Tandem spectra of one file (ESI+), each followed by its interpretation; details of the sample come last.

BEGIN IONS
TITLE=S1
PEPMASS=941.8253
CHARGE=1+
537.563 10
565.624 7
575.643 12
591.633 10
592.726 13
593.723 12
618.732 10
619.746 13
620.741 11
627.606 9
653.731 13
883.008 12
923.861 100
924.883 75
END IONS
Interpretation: Composition C59H109N2O6+; not identified further. Another ion of the same compound would help confirm this. Eluted at 27.9 min.

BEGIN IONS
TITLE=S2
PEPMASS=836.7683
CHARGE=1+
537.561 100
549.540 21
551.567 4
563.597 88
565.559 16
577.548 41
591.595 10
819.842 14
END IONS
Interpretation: Best ion formula, uncertain: C52H102NO6+. Eluted at 27.9 min.

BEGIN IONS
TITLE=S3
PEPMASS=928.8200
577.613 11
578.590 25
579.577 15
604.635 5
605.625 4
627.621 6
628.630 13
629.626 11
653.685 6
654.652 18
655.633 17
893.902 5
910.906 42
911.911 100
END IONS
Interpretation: Composition C59H108NO6+; not identified further. What was isolated is the M+2 isotope of that ion. Eluted at 28.0 min.

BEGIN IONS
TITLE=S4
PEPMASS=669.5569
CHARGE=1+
95.085 2
109.101 3
135.117 3
147.117 5 C11H15+
149.132 3
161.133 5 C12H17+
175.149 3
301.214 100 C18H30NaO2+
369.352 14 C27H45+
669.558 79 precursor
END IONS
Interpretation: Tentatively the lipid CE 18:3 (C45H74O2, [M+Na]+). Eluted at 28.1 min.

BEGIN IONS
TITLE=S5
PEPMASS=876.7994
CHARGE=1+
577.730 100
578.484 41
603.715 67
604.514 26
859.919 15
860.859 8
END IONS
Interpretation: Composition C55H106NO6+; not identified further. A better scan would help confirm this. Eluted at 28.1 min.

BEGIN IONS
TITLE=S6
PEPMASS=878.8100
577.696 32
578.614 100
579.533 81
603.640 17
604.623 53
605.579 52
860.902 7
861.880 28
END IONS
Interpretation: Best ion formula, uncertain: C55H106NO6+. What was isolated is the M+2 isotope of that ion. Eluted at 28.2 min.

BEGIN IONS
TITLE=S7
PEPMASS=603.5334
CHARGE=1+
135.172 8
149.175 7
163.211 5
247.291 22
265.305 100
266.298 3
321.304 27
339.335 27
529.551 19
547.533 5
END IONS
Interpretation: Composition C39H71O4+; not identified further. A better scan would help confirm this. Eluted at 28.2 min.

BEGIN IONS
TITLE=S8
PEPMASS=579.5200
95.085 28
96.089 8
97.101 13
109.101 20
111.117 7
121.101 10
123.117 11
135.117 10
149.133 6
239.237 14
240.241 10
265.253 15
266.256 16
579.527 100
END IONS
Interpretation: Small ions: 149.133 C11H17+, 135.117 C10H15+, 123.117 C9H15+, 121.101 C9H13+, 111.117 C8H15+, 109.101 C8H13+, 97.101 C7H13+, 95.085 C7H11+. Eluted at 28.2 min.

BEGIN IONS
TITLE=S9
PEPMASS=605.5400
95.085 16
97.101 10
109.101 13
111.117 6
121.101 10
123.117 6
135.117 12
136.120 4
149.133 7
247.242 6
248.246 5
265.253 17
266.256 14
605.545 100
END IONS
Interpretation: Best ion formula, uncertain: C39H71O4+. Eluted at 28.3 min.

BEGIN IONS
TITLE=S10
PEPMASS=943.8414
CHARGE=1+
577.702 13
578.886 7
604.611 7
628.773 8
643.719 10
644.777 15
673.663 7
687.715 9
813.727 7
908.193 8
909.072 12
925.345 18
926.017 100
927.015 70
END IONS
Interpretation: Best ion formula, uncertain: C59H111N2O6+. Another ion of the same compound would help confirm this. Some main peaks are unassigned, so the spectrum may be mixed. Eluted at 28.3 min.

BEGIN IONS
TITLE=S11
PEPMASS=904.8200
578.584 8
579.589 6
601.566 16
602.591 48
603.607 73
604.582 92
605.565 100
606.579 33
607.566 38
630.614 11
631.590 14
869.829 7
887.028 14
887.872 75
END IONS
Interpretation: Best ion formula, uncertain: C57H108NO6+. What was isolated is the M+2 isotope of that ion. Eluted at 28.4 min.

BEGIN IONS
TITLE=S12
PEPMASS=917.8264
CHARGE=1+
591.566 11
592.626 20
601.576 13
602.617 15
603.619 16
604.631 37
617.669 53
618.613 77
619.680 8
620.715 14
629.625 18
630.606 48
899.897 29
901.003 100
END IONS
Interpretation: Best ion formula, uncertain: C57H109N2O6+. Another ion of the same compound would help confirm this. Eluted at 28.4 min.

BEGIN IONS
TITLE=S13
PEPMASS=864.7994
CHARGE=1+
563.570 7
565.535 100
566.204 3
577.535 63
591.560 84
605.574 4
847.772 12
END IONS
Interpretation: Best ion formula, uncertain: C54H106NO6+. Eluted at 28.4 min.

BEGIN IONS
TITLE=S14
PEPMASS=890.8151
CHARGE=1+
577.551 7
591.573 100 C39H75O3+
593.584 2
603.576 50
617.592 10
873.814 16 C56H107NO5+•
END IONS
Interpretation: Likely formula C56H104O6 ([M+NH4]+, ion C56H108NO6+). Likely class: Glycerolipids. A better scan would help confirm this. Eluted at 28.4 min.

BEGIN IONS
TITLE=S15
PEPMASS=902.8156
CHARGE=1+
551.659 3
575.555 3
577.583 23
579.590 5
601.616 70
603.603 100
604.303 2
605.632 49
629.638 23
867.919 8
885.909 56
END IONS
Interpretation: Composition C57H108NO6+; not identified further. A better scan would help confirm this. Eluted at 28.4 min.

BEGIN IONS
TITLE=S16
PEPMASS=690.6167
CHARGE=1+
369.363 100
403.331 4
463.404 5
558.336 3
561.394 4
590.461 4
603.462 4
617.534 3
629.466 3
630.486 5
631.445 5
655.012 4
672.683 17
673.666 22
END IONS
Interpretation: Best ion formula, uncertain: C47H80NO2+. A better scan would help confirm this. Eluted at 28.4 min.

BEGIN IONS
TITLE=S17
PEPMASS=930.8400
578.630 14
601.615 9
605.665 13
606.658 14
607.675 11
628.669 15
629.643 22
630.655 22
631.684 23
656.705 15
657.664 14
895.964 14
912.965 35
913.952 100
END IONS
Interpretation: Best ion formula, uncertain: C59H110NO6+. What was isolated is the M+2 isotope of that ion. Eluted at 28.4 min.

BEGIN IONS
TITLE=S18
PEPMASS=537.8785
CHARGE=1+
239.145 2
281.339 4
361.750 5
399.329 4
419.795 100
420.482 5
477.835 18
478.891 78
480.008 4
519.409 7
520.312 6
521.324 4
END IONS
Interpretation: Reads as inorganic or metal-containing ion. Eluted at 28.5 min.

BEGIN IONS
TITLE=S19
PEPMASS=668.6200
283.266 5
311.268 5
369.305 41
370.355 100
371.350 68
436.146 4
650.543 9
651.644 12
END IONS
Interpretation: Best ion formula, uncertain: C41H82NO5+. A better scan would help confirm this. Eluted at 28.6 min.

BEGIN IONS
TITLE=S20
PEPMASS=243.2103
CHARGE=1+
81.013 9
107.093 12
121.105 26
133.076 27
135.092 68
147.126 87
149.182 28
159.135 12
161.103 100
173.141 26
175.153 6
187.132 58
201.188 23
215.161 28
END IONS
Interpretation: Composition C18H27+; not identified further. A better scan would help confirm this. Some main peaks are unassigned, so the spectrum may be mixed. Eluted at 28.6 min.

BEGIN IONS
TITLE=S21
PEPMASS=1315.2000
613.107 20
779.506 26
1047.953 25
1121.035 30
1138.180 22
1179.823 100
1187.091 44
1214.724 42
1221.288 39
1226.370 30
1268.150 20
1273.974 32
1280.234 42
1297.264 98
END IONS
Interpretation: Composition C90H156NO4+; not identified further. Another ion of the same compound would help confirm this. Eluted at 28.6 min.

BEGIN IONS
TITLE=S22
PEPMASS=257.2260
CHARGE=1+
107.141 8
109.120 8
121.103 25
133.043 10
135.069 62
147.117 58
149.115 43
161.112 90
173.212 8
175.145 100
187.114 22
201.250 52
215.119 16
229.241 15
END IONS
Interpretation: Composition C19H29+; not identified further. A better scan would help confirm this. Some main peaks are unassigned, so the spectrum may be mixed. Eluted at 28.6 min.

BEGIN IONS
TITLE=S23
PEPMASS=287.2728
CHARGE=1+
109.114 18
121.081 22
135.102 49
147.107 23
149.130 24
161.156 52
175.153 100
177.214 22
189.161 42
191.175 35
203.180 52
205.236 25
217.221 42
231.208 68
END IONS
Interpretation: Composition C21H35+; not identified further. A better scan would help confirm this. Some main peaks are unassigned, so the spectrum may be mixed. Eluted at 28.6 min.

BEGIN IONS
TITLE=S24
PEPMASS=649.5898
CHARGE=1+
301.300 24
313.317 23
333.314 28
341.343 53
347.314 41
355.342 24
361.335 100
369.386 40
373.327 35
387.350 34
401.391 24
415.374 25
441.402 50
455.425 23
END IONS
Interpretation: Best ion formula, uncertain: C45H77O2+. A better scan would help confirm this. Eluted at 28.6 min.

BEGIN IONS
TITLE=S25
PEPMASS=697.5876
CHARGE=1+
95.085 2
135.117 3
147.117 5 C11H15+
149.132 3
161.132 5 C12H17+
175.148 3
311.295 2
329.245 100 C20H34NaO2+
369.352 13 C27H45+
697.589 79 precursor
END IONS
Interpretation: Likely formula C47H78O2 ([M+Na]+, ion C47H78NaO2+). Likely class: Steroids and steroid derivatives. Eluted at 28.7 min.

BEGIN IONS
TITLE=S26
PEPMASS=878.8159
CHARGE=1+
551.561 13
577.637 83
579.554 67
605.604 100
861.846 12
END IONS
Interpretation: Best ion formula, uncertain: C55H108NO6+. Eluted at 28.8 min.

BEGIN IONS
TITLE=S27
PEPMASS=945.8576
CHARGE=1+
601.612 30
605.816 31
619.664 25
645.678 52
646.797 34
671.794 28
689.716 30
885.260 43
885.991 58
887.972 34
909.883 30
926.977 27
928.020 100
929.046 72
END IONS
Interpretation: Best ion formula, uncertain: C59H113N2O6+. Another ion of the same compound would help confirm this. Eluted at 28.8 min.

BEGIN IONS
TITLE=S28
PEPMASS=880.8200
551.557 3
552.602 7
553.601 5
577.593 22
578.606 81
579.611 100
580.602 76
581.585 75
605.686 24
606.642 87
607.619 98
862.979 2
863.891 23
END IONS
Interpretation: Best ion formula, uncertain: C55H108NO6+. What was isolated is the M+2 isotope of that ion. Eluted at 28.8 min.

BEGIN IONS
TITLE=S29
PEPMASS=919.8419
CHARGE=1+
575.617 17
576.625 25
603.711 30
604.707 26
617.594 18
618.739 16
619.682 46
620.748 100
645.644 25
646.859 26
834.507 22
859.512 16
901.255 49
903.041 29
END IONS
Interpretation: Composition C57H111N2O6+; not identified further. Another ion of the same compound would help confirm this. Eluted at 28.8 min.

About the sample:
Sample origin: Homo sapiens
MS platform: LTQ Velos ETD
Method: LC-MS/MS lipidomics, positive mode
Clinical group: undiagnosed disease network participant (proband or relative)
Material: blood plasma
Project: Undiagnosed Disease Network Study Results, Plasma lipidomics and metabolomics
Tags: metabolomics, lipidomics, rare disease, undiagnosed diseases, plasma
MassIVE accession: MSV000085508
